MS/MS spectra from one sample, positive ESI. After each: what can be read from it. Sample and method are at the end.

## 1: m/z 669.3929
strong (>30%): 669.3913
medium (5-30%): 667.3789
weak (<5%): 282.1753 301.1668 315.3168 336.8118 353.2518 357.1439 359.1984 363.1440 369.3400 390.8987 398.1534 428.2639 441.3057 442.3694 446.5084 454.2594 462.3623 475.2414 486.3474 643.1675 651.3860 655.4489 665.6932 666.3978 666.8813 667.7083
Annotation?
Neutral losses: H2O to 651.3860. Formula candidates: C41H53N2O6+, score 0.13. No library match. Observed at 1603 s.

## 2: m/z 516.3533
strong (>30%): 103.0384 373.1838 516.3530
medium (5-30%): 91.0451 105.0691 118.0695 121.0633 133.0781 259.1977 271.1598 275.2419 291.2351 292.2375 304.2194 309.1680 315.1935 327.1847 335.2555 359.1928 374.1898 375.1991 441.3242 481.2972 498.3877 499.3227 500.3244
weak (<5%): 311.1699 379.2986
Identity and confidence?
Neutral losses: NH3 to 499.3227. Small ions: 103.0384 C4H7O3+. No confident formula. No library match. Observed at 1545 s.

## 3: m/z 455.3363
strong (>30%): 291.2314 [C19H31O2+] 315.1794 [C16H27O6+] 441.3178 [C25H45O6+]
medium (5-30%): 91.0508 103.0490 105.0622 107.0517 121.0610 133.0902 335.2582 [C21H35O3+]
weak (<5%): 93.0614 95.0510 117.0577 119.0855 135.0869 271.1465 277.2133 306.3187 319.2578 385.3106 391.2627 397.2844 423.2944 437.3234 438.3215 439.3516 442.3399 453.4527
Which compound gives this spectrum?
Best ion formula, uncertain: C26H47O6+. Another ion of the same compound would help confirm this. Observed at 1608 s.

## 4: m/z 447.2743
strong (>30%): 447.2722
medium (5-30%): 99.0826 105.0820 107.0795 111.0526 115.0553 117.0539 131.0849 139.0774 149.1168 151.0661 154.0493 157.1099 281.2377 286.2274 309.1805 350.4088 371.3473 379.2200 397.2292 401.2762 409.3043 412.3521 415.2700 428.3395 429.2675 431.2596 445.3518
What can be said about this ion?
Small ions: 149.1168 C7H17O3+, 117.0539 C5H9O3+. No confident formula. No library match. Observed at 1606 s.

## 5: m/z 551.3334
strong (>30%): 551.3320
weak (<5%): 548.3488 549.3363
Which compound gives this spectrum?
Best ion formula, uncertain: C29H52KO7+. Another ion of the same compound would help confirm this. Observed at 1695 s.

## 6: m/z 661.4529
strong (>30%): 291.2308 [C19H31O2+] 335.2615 [C21H35O3+] 661.4519 [precursor]
medium (5-30%): 121.0611 133.0847 [C6H13O3+] 273.2211 [C19H29O+] 292.2269 299.1829 309.1931 [C14H29O7+] 317.2497 [C21H33O2+] 336.2561 353.2262 [C27H29+] 379.2857 [C23H39O4+] 491.2792 529.3648 [C25H53O11+] 535.3029 617.4384 618.4224
weak (<5%): 105.0639 107.0457 119.0775 177.1134 279.1485 289.2522 359.2106 403.2339 [C20H35O8+] 447.2455 536.3130
What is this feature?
Best ion formula, uncertain: C35H65O11+. Another ion of the same compound would help confirm this. Observed at 1529 s.

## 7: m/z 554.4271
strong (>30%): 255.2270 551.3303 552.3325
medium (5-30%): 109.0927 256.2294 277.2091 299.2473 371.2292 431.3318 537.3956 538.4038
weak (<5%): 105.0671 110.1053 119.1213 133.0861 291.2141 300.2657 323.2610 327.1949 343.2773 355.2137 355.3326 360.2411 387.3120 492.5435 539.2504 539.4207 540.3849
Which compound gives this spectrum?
Ion formula C28H60NO9+; adduct and structure open. This scan alone may not settle the call. Much of the strong signal is not assigned to this ion. Observed at 1714 s.

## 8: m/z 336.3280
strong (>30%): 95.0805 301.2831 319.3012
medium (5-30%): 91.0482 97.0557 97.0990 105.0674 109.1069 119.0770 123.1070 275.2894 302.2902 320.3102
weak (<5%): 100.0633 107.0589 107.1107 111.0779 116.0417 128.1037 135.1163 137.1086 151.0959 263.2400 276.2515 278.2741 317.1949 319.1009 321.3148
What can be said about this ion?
Best ion formula, uncertain: C22H42NO+. Much of the strong signal is not assigned to this ion. Observed at 1618 s.

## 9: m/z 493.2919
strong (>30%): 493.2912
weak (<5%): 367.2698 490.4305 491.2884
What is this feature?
Best ion formula, uncertain: C26H46KO6+. Another ion of the same compound would help confirm this. Observed at 1632 s.

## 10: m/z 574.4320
strong (>30%): 121.0621 291.2312 [C19H31O2+] 305.2454 [C20H33O2+] 315.1791 [C16H27O6+] 335.2563 355.2097 481.3496 [C28H49O6+] 557.4023 [C31H57O8+] 558.4060
medium (5-30%): 105.0670 118.0739 119.0788 131.0701 [C6H11O3+] 133.0856 269.1759 [C15H25O4+] 273.2198 [C19H29O+] 277.2145 [C18H29O2+] 287.2357 [C20H31O+] 292.2305 [C18H30NO2+] 311.1790 317.2508 331.2601 336.2592 337.1984 356.2141 441.3188 [C25H45O6+] 482.3530 539.3932 [C31H55O7+]
Annotation?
Best ion formula, uncertain: C31H60NO8+. Observed at 1675 s.

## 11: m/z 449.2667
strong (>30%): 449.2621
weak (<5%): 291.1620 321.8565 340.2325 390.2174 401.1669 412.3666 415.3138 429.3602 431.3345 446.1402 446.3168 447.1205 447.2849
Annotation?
Best ion formula, uncertain: C24H42KO5+. Another ion of the same compound would help confirm this. Observed at 1636 s.

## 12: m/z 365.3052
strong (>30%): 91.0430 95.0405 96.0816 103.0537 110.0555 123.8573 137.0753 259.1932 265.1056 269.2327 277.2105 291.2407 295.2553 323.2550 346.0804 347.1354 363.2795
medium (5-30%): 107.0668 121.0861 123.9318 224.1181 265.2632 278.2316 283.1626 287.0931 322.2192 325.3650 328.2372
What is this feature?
Neutral losses: C3H6 to 323.2550. Small ions: 96.0816 C6H10N+. No confident formula. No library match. Observed at 1667 s.

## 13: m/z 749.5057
strong (>30%): 291.2315 [C19H31O2+] 335.2581 [C21H35O3+] 749.4962
medium (5-30%): 121.0659 [C8H9O+] 133.0846 [C6H13O3+] 273.2254 289.2513 [C20H33O+] 292.2337 297.1662 [C23H21+] 299.1831 309.1920 [C14H29O7+] 317.2471 [C21H33O2+] 336.2539 353.2159 [C16H33O8+] 397.2436 [C18H37O9+] 441.2740 [C20H41O10+] 529.3508 617.4315 [C33H61O10+] 623.3589 [C30H55O13+] 624.3630 705.4746 [C37H69O12+] 747.5676
weak (<5%): 265.1634 [C12H25O6+] 361.2730 [C23H37O3+] 379.2852 [C23H39O4+] 423.3045 467.3258 [C23H47O9+] 485.3320 [C23H49O10+]
Which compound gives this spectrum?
Best ion formula, uncertain: C39H73O13+. Observed at 1518 s.
Structure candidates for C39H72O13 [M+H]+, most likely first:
  19% CCCCCCCCCc1ccc(OCCOCCOCCOCCOCCOCCOCCOCCOCCOCCOCCOCCO)cc1
  5% CCCCC(CCCC)c1ccc(OCCOCCOCCOCCOCCOCCOCCOCCOCCOCCOCCOCCO)cc1
  4% CCCCCC(C)(CC)c1ccc(OCCOCCOCCOCCOCCOCCOCCOCCOCCOCCOCCOCCO)cc1
  72% something else

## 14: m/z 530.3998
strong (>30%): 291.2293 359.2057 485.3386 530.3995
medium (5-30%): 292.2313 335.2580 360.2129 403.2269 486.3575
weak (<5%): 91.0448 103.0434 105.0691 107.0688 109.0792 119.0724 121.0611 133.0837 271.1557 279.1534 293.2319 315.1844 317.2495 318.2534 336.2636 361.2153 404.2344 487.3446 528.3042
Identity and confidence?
Neutral losses: C2H7N to 485.3386. Small ions: 107.0688 C4H11O3+. No confident formula. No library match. Observed at 1559 s.

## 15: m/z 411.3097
strong (>30%): 271.1512 [C14H23O5+]
medium (5-30%): 91.0466 103.0479 121.0600 291.2337 [C19H31O2+] 397.2949 [C23H41O5+]
weak (<5%): 89.0531 107.0617 119.0379 120.0906 131.0756 133.0863 143.0831 165.0958 271.8904 272.2492 285.1881 342.2907 364.1714 366.3888 367.2252 369.1455 373.2762 374.3077 394.3287 409.3262
Annotation?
Best ion formula, uncertain: C24H43O5+. Another ion of the same compound would help confirm this. Observed at 1602 s.

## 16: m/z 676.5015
strong (>30%): 676.4974 [precursor]
medium (5-30%): 121.0656 [C8H9O+] 291.2289 [C19H31O2+] 313.1985 335.2570 [C21H35O3+] 399.2359 525.3760 526.3766 583.4179 [C33H59O8+] 659.4684 [C36H67O10+] 660.4705
weak (<5%): 105.0663 119.0764 131.0684 133.0809 261.2114 273.2192 [C19H29O+] 292.2351 305.2474 [C20H33O2+] 317.2412 323.1812 [C25H23+] 331.2633 [C22H35O2+] 349.2711 [C22H37O3+] 400.2411 543.3870 [C30H55O8+] 584.4204 601.4254 [C33H61O9+] 661.4705
Which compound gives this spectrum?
Best ion formula, uncertain: C36H70NO10+. Observed at 1707 s.

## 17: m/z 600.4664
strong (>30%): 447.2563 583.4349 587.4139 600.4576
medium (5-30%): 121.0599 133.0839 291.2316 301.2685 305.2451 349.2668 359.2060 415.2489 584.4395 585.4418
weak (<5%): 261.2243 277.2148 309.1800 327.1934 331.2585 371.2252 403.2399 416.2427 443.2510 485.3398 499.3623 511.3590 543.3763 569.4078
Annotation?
Best ion formula, uncertain: C30H66NO10+. This scan alone may not settle the call. Much of the strong signal is not assigned to this ion. Observed at 1620 s.

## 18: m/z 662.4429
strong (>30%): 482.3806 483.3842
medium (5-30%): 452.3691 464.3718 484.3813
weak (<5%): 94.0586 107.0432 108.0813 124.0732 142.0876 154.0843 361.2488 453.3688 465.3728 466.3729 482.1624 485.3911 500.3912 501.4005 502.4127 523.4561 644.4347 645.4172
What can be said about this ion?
Neutral losses: C6H12O6 to 482.3806. Formula candidates: C36H60N3O8+, score 0.40; C39H61NNaO6+, score 0.08. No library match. Observed at 1576 s.

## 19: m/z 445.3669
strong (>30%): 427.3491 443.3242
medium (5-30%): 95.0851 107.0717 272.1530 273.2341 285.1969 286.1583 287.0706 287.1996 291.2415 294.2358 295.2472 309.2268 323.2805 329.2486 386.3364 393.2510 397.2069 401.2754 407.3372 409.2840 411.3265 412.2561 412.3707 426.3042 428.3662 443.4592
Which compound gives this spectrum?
Best ion formula, uncertain: C24H49N2O5+. Another ion of the same compound would help confirm this. Much of the strong signal is not assigned to this ion. Observed at 1600 s.

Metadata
The study covers: Salinispora, Pseudomonas stutzeri, Pseudomonas plecoglossicida, Bacillus velezensis
MS platform: micrOTOF-Q II
Preparation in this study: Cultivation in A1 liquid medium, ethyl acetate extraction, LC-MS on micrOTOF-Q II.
Extract: ethyl acetate
Medium: A1 liquid medium
Material: culture extract
Title: Dataset Creation from GNPS Molcular Networking - LOTE03
Keywords: Marine, Bacteria
